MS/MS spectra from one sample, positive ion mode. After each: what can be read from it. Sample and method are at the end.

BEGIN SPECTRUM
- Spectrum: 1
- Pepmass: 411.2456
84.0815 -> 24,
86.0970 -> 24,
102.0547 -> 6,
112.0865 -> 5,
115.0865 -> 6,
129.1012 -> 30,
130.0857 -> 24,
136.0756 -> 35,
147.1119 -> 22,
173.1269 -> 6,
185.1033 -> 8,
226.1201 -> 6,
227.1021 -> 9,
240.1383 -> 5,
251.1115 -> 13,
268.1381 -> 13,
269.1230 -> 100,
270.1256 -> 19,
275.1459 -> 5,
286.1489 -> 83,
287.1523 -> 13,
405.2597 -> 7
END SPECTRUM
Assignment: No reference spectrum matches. No formula scored well. Fragments with one fitting formula: 115.0865 C5H11N2O+, 112.0865 C5H10N3+, 102.0547 C4H8NO2+, 86.0970 C5H12N+, 84.0815 C5H10N+. Commonly read as 86.0970 (leucine or isoleucine immonium), 84.0815 (lysine or pipecolate immonium), though other structures fit. RT = 2.4 min

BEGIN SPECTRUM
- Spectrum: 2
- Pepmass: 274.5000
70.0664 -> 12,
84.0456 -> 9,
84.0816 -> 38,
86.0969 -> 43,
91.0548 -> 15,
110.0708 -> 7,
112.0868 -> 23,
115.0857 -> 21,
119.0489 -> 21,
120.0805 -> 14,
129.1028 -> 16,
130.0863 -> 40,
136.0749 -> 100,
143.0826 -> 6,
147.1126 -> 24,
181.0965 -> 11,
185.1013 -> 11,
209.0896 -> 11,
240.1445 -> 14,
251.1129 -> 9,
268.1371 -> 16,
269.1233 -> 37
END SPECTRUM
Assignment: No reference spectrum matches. No formula scored well. RT = 2.4 min

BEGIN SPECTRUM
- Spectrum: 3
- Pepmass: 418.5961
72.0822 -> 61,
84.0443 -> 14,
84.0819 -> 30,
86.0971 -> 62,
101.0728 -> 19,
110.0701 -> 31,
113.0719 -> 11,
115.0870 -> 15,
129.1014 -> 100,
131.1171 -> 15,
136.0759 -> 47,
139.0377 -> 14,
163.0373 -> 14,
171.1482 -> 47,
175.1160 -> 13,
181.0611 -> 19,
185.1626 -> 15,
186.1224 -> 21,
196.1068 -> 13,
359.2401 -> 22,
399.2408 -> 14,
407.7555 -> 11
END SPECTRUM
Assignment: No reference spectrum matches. No formula scored well. Fragments with one fitting formula: 115.0870 C5H11N2O+, 86.0971 C5H12N+, 84.0443 C4H6NO+. Commonly read as 86.0971 (leucine or isoleucine immonium), though other structures fit. RT = 2.5 min

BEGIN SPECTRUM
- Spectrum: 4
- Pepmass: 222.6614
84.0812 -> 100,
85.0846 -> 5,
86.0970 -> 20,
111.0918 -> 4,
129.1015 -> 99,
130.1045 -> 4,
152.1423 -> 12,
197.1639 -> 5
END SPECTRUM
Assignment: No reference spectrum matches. No formula scored well. RT = 2.5 min

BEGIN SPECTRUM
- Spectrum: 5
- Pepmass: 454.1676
107.0491 -> 21 <C7H7O+>,
110.0709 -> 5,
129.1024 -> 10,
136.0744 -> 5,
139.0381 -> 100 <C7H7O3+>,
140.0413 -> 9,
149.0588 -> 29 <C9H9O2+>,
150.0610 -> 4,
163.0383 -> 3,
169.0483 -> 4,
186.1231 -> 4,
191.0679 -> 14,
257.0788 -> 4,
275.0890 -> 59,
276.0906 -> 8
END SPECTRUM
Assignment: [M+NH4]+ of C21H24O10; a weak lead is OCC1OC(Oc2cc(O)c3c(c2)OC(c2ccc(O)cc2)C(O)C3)C(O)C(O)C1O or something close to it. A better scan would help confirm this. Confidence 0.51. RT = 2.5 min.
Candidates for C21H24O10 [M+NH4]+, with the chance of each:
OCC1OC(Oc2cc(O)c3c(c2)OC(c2ccc(O)cc2)C(O)C3)C(O)C(O)C1O: 0.51
epiafzelechin 3-o-beta-d-allopyranoside, OCC1OC(OC2Cc3c(O)cc(O)cc3OC2c2ccc(O)cc2)C(O)C(O)C1O: 0.05
OCC1OC(Oc2cc(O)cc3c2CC(O)C(c2ccc(O)cc2)O3)C(O)C(O)C1O: 0.03
OCC1OC(Oc2ccc(C3Oc4cc(O)cc(O)c4CC3O)cc2)C(O)C(O)C1O: 0.03
other: 0.38

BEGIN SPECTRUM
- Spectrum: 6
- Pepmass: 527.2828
112.1118 -> 4,
129.1013 -> 5,
129.1375 -> 10,
163.0378 -> 39 <C7H5N3O2+•>,
164.0415 -> 3,
220.0952 -> 100,
221.0979 -> 13,
291.1680 -> 83,
292.1717 -> 18,
293.1819 -> 4,
527.2836 -> 19 <C28H39N4O6+ (precursor)>
END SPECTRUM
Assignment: Tentatively O=C(C=Cc1ccc(O)c(O)c1)NCCCNCCCCNCCCNC(=O)C=Cc1ccc(O)c(O)c1 (C28H38N4O6, [M+H]+). Confidence 0.64. RT = 2.5 min.
Candidates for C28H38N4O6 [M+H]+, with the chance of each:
O=C(C=Cc1ccc(O)c(O)c1)NCCCNCCCCNCCCNC(=O)C=Cc1ccc(O)c(O)c1: 0.64
NCCCNCCCCN(CCCNC(=O)C=Cc1ccc(O)c(O)c1)C(=O)C=Cc1ccc(O)c(O)c1: 0.04
NCCCN(CCCCN(CCCN)C(=O)C=Cc1ccc(O)c(O)c1)C(=O)C=Cc1ccc(O)c(O)c1: 0.04
other: 0.28

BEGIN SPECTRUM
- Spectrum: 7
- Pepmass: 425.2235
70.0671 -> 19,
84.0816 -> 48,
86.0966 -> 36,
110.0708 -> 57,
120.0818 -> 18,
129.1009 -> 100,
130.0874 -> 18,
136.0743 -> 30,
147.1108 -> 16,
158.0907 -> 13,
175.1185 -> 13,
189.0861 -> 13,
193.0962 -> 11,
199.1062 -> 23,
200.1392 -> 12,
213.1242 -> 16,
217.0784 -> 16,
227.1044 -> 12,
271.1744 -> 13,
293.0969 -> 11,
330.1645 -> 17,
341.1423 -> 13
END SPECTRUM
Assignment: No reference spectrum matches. No formula scored well. Fragments with one fitting formula: 110.0708 C5H8N3+, 86.0966 C5H12N+, 84.0816 C5H10N+. Commonly read as 110.0708 (histidine immonium), 86.0966 (leucine or isoleucine immonium), 84.0816 (lysine or pipecolate immonium), though other structures fit. RT = 2.6 min

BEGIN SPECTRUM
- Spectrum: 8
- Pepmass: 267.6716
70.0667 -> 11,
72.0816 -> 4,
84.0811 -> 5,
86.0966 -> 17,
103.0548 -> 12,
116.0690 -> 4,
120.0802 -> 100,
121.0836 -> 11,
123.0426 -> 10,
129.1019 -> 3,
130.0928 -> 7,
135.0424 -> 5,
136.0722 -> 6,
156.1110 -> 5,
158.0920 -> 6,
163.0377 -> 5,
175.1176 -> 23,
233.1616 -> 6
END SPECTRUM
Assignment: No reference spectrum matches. No formula scored well. RT = 2.6 min

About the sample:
Sample origin: Solanum tuberosum
Acquired on: maXis
Preparation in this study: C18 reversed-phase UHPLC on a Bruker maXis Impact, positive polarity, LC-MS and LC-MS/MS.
Sample metadata: method: C18 RP-UHPLC, positive mode, maXis Impact
Dataset: Food potato 2018
Repository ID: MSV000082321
